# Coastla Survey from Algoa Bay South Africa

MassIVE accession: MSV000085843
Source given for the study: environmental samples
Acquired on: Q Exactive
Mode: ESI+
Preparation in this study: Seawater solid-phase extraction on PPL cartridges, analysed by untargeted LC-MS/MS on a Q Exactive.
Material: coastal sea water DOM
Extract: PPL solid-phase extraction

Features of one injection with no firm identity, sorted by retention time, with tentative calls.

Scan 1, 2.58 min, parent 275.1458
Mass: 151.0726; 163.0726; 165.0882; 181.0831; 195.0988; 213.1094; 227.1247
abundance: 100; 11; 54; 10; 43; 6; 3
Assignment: Ion formula probably C9H19N6O4+. Estimated probability 0.61.
Ranked candidates for C9H18N6O4 [M+H]+: COCN(CO)c1nc(N)nc(N(CO)COC)n1 (in silico) (0.09) | COCN(COC)c1nc(N)nc(N(CO)CO)n1 (0.07) | COCNc1nc(NCOC)nc(N(CO)CO)n1 (0.04) | not listed (0.80)
Peaks: 181.0831 C6H9N6O+ (C3H10O3 lost) | 195.0988 C7H11N6O+ (C2H8O3 lost) | 213.1094 C7H13N6O2+ (C2H6O2 lost)

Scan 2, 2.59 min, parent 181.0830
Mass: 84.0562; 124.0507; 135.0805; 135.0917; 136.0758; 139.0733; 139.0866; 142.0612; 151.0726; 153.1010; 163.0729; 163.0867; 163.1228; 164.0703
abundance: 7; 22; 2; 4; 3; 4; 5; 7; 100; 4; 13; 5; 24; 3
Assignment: Mass differences fit H2O to 163.0729, CH2O to 151.0726. Ranked ion formulas (unconfirmed): C6H9N6O+ (49% of fragment height). If right, neutral C6H8N6O, [M+H]+. Assuming C6H9N6O+: fragment formulas: 163.0729 C6H7N6+, 124.0507 C5H6N3O+, 84.0562 C3H6N3+. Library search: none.

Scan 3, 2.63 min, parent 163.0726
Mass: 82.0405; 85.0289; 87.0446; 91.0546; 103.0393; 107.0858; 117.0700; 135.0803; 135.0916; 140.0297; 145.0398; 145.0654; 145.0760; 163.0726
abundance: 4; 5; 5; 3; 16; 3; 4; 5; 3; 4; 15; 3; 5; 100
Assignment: Low-mass fragments fit 107.0858 C8H11+, 103.0393 C4H7O3+, 91.0546 C7H7+, 87.0446 C4H7O2+, 85.0289 C4H5O2+, 82.0405 C3H4N3+. Formula: undetermined. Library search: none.

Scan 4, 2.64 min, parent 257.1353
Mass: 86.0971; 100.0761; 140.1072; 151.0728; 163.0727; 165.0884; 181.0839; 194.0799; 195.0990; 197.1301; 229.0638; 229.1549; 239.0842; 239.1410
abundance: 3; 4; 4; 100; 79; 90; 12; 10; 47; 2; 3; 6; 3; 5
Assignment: Ion formula probably C9H17N6O3+. Estimated probability 0.64.
Ranked candidates for C9H16N6O3 [M+H]+: COCNc1nc(NCC=O)nc(NCOC)n1 (0.11) | N-[4,6-bis(methoxymethylamino)-1,3,5-triazin-2-yl]acetamide, COCNc1nc(NCOC)nc(NC(C)=O)n1 (0.05) | not listed (0.84)
Peaks: 100.0761 C5H10NO+ | 163.0727 C6H7N6+ (C3H10O3 lost) | 165.0884 C6H9N6+ (C3H8O3 lost) | 181.0839 C6H9N6O+ (C3H8O2 lost) | 195.0990 C7H11N6O+ (C2H6O2 lost)

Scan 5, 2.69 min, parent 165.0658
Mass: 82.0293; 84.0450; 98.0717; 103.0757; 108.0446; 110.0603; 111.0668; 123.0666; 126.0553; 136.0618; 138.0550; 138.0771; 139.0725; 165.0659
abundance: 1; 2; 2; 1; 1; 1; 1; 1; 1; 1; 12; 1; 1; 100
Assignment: [M+H]+ of C8H8N2O2, probably ricinine, COc1ccn(C)c(=O)c1C#N. Class: Pyridines and derivatives. Estimated probability 0.80.
Ranked candidates for C8H8N2O2 [M+H]+: ricinine, COc1ccn(C)c(=O)c1C#N (0.80) | not listed (0.20)
Peaks: 82.0293 C4H4NO+ (C4H5NO lost) | 84.0450 C4H6NO+ (C4H3NO lost) | 108.0446 C6H6NO+ (C2H3NO lost) | 110.0603 C6H8NO+ (C2HNO lost) | 126.0553 C6H8NO2+ (C2HN lost) | 138.0550 C7H8NO2+ (HCN lost) | 165.0659 C8H9N2O2+ precursor

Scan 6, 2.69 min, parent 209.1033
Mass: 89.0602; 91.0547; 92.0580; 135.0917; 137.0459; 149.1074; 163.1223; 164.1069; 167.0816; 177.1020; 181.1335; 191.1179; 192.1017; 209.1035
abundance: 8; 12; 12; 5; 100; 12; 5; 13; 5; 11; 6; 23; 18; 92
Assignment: Ion formula probably C9H13N4O2+. Estimated probability 0.75.
Peaks: 91.0547 C7H7+ | 135.0917 C8H11N2+ (CH2N2O2 lost) | 137.0459 C5H5N4O+ (C4H8O lost) | 167.0816 C8H11N2O2+ (CH2N2 lost) | 192.1017 C9H12N4O+• | 209.1035 C9H13N4O2+ precursor

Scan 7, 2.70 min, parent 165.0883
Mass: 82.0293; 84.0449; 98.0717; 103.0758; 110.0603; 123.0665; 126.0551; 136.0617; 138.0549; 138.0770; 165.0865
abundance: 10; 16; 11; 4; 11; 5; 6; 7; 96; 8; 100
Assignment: Ion formula C6H9N6+; adduct and structure open. This scan alone may not settle the call.

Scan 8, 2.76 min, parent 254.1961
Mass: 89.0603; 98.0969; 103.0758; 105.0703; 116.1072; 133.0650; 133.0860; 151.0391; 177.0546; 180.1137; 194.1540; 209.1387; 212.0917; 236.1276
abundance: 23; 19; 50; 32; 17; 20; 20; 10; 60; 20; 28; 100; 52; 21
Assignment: Likely formula C11H24O5 ([M+NH4]+, ion C11H28NO5+). This scan alone may not settle the call. Estimated probability 0.81.
Peaks: 89.0603 C4H9O2+ | 103.0758 C5H11O2+ | 105.0703 C8H9+ | 133.0860 C6H13O3+ | 209.1387 C9H21O5+ (C2H7N lost)

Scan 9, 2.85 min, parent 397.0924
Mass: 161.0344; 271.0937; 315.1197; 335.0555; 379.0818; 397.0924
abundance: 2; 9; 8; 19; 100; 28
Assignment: Mass differences fit H2O to 379.0818. Ranked ion formulas (unconfirmed): C19H17ClF3N2O2+ (92% of fragment height). If right, neutral C19H16ClF3N2O2, [M+H]+. Assuming C19H17ClF3N2O2+: fragments: 379.0818 C19H15ClF3N2O+, 335.0555 C17H11ClF3N2+, 315.1197 C19H17F2O2+. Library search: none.

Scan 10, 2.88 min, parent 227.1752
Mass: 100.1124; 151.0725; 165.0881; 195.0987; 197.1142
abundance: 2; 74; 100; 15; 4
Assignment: Ion formula probably C12H23N2O2+. This scan alone may not settle the call. Much of the strong signal is not assigned to this ion.

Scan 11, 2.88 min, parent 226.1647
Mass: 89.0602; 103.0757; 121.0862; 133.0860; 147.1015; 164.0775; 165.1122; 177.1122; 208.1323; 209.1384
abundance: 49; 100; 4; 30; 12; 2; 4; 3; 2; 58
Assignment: [M+NH4]+ of C9H20O5, probably COCCOCCOCCOCCO. Class: Organooxygen compounds. Estimated probability 0.81.
Ranked candidates for C9H20O5 [M+NH4]+: COCCOCCOCCOCCO (0.81) | not listed (0.19)
Peaks: 89.0602 C4H9O2+ | 103.0757 C5H11O2+ (piece *CCOCCOC) | 133.0860 C6H13O3+ (C3H11NO2 lost) | 147.1015 C7H15O3+ (piece *CCOCCOCCOC) | 165.1122 C7H17O4+ (C2H7NO lost) | 209.1384 C9H21O5+ (NH3 lost)

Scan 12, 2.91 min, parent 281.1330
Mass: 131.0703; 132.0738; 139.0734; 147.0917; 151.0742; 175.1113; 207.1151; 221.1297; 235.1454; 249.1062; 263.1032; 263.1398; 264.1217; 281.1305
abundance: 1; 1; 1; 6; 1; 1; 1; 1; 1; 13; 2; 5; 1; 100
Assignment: Mass differences fit CH4O to 249.1062. Low-mass fragments fit 147.0917 C9H11N2+, 131.0703 C6H11O3+. Formula: undetermined. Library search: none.

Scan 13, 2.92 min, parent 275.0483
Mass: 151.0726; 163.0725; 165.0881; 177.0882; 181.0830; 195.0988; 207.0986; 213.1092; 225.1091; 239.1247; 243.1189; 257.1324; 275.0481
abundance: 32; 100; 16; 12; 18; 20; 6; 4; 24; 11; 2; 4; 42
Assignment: Ion formula C13H11N2O3S+; adduct and structure open. This scan alone may not settle the call. Much of the strong signal is not assigned to this ion.

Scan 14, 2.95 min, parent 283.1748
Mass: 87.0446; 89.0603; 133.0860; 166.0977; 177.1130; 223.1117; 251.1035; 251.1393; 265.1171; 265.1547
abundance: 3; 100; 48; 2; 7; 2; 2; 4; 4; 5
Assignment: [M+H]+ of C12H26O7, probably Hexaethylene glycol, OCCOCCOCCOCCOCCOCCO. Class: Organooxygen compounds. Estimated probability 0.82.
Ranked candidates for C12H26O7 [M+H]+: Hexaethylene glycol, OCCOCCOCCOCCOCCOCCO (0.82) | not listed (0.18)
Peaks: 89.0603 C4H9O2+ (piece *CCOCCO) | 133.0860 C6H13O3+ (piece *CCOCCOCCO) | 177.1130 C8H17O4+ (piece *CCOCCOCCOCCO)

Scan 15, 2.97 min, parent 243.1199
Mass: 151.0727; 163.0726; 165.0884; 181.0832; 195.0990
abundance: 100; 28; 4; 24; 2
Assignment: Ion formula probably C8H15N6O3+. Estimated probability 0.61.
Peaks: 163.0726 C6H7N6+ (C2H8O3 lost) | 165.0884 C6H9N6+ (C2H6O3 lost) | 181.0832 C6H9N6O+ (C2H6O2 lost)

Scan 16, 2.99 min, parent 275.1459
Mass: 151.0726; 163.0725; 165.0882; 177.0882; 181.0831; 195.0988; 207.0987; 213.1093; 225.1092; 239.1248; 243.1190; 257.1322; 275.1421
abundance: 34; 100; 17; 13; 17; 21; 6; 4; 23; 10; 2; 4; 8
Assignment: Ion formula probably C9H19N6O4+. Estimated probability 0.61.
Ranked candidates for C9H18N6O4 [M+H]+: COCN(CO)c1nc(N)nc(N(CO)COC)n1 (in silico) (0.09) | COCN(COC)c1nc(N)nc(N(CO)CO)n1 (0.07) | COCNc1nc(NCOC)nc(N(CO)CO)n1 (0.04) | not listed (0.80)
Peaks: 181.0831 C6H9N6O+ (C3H10O3 lost) | 195.0988 C7H11N6O+ (C2H8O3 lost) | 207.0987 C8H11N6O+ (CH8O3 lost) | 225.1092 C8H13N6O2+ (CH6O2 lost) | 239.1248 C9H15N6O2+ (2 H2O lost)

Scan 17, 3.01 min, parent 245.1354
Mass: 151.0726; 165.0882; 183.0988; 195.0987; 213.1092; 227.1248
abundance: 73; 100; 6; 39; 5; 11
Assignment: Likely formula C8H16N6O3 ([M+H]+, ion C8H17N6O3+). Estimated probability 0.70.
Ranked candidates for C8H16N6O3 [M+H]+: COCNc1nc(NCO)nc(NCOC)n1 (0.30) | COCN(COC)c1nc(N)nc(NCO)n1 (0.18) | not listed (0.52)
Peaks: 165.0882 C6H9N6+ (C2H8O3 lost) | 183.0988 C6H11N6O+ (C2H6O2 lost) | 195.0987 C7H11N6O+ (CH6O2 lost) | 213.1092 C7H13N6O2+ (CH4O lost) | 227.1248 C8H15N6O2+ (H2O lost)

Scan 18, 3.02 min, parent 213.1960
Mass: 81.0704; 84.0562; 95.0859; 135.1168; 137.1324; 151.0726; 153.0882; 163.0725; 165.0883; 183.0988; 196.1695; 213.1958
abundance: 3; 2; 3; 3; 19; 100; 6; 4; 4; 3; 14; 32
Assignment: Ion formula probably C12H25N2O+. Much of the strong signal is not assigned to this ion.

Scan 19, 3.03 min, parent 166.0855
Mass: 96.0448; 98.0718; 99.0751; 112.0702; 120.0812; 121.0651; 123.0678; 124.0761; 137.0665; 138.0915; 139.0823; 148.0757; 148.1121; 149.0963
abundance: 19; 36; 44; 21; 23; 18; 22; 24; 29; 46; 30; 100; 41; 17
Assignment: Mass differences fit H2O to 148.0757, CO to 138.0915, C2H2O to 124.0761, CH2O2 to 120.0812. Low-mass fragments fit 148.0757 C9H10NO+, 138.0915 C8H12NO+, 124.0761 C7H10NO+, 121.0651 C8H9O+, 120.0812 C8H10N+, 98.0718 C4H8N3+, 96.0448 C5H6NO+. Formula: undetermined. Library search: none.

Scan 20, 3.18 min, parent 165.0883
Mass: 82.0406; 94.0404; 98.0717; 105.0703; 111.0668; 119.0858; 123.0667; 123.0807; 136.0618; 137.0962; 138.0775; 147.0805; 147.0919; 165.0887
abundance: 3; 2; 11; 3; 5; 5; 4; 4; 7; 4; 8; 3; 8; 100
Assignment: Ion formula probably C6H9N6+. Estimated probability 0.67.
Peaks: 82.0406 C3H4N3+ (C3H5N3 lost) | 94.0404 C4H4N3+ (C2H5N3 lost) | 98.0717 C4H8N3+ (C2HN3 lost) | 111.0668 C4H7N4+ (C2H2N2 lost) | 123.0667 C5H7N4+ (CH2N2 lost) | 136.0618 C5H6N5+ (CH3N lost) | 138.0775 C5H8N5+ (HCN lost) | 165.0887 C6H9N6+ precursor

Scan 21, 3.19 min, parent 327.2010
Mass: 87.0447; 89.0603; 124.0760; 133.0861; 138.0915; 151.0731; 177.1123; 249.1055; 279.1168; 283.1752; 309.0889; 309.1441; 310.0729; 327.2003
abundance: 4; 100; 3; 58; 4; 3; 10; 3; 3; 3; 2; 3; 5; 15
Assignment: Tentatively heptaethylene glycol, OCCOCCOCCOCCOCCOCCOCCO or a related isomer (C14H30O8, [M+H]+). Estimated probability 0.67.
Ranked candidates for C14H30O8 [M+H]+: heptaethylene glycol, OCCOCCOCCOCCOCCOCCOCCO (0.13) | not listed (0.87)
Peaks: 87.0447 C4H7O2+ | 89.0603 C4H9O2+ | 133.0861 C6H13O3+ | 177.1123 C8H17O4+ | 327.2003 C14H31O8+ precursor

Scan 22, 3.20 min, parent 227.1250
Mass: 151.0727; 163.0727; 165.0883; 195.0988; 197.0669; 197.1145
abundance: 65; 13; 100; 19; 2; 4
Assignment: Ion formula probably C8H15N6O2+. Another ion of the same compound would help confirm this. Estimated probability 0.58.
Peaks: 163.0727 C6H7N6+ (C2H8O2 lost) | 165.0883 C6H9N6+ (C2H6O2 lost) | 195.0988 C7H11N6O+ (CH4O lost)

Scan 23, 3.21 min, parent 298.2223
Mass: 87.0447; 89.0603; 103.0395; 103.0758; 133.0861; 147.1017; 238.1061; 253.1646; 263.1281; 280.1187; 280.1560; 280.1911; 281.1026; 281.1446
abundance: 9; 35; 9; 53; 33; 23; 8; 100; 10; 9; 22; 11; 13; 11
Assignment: Likely formula C13H28O6 ([M+NH4]+, ion C13H32NO6+). Estimated probability 0.87.
Peaks: 87.0447 C4H7O2+ | 89.0603 C4H9O2+ | 103.0395 C4H7O3+ | 103.0758 C5H11O2+ | 133.0861 C6H13O3+ | 147.1017 C7H15O3+ | 253.1646 C11H25O6+ (C2H7N lost)

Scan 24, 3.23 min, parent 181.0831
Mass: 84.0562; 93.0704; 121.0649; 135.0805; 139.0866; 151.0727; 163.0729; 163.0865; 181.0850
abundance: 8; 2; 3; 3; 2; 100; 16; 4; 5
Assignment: Ion formula probably C8H14NaO3+. This spectrum alone may not be enough to confirm it. Estimated probability 0.52.
Peaks: 151.0727 C7H12NaO2+ (CH2O lost) | 163.0729 C8H12NaO2+ (H2O lost) | 181.0850 C8H14NaO3+ precursor

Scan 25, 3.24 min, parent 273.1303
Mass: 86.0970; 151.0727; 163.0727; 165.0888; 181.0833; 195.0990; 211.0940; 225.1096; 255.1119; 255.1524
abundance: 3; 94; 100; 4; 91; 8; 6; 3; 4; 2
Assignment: Formula: undetermined. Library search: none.

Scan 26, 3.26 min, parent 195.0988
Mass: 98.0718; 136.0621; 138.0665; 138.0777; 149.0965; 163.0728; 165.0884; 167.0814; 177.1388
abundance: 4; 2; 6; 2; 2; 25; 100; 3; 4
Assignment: Ion formula probably C9H16NaO3+. This spectrum alone may not be enough to confirm it. Estimated probability 0.62.
Peaks: 163.0728 C8H12NaO2+ (CH4O lost) | 165.0884 C8H14NaO2+ (CH2O lost)

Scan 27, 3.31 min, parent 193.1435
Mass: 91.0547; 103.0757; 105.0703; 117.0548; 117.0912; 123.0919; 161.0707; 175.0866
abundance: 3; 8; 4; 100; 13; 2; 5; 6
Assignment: Ion formula probably C9H21O4+. Much of the strong signal is not assigned to this ion.

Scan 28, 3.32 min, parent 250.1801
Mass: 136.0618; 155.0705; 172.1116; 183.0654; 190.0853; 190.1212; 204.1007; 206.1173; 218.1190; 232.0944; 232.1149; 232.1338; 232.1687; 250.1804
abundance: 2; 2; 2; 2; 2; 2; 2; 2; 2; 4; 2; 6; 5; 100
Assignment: Likely formula C15H23NO2 ([M+H]+, ion C15H24NO2+).

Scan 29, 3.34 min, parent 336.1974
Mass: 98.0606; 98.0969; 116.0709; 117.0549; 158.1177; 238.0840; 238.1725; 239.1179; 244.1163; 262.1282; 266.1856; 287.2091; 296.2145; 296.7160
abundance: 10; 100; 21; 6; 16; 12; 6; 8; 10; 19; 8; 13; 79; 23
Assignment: Low-mass fragments fit 158.1177 C8H16NO2+, 117.0549 C5H9O3+, 116.0709 C5H10NO2+, 98.0969 C6H12N+, 98.0606 C5H8NO+. Formula: undetermined. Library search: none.
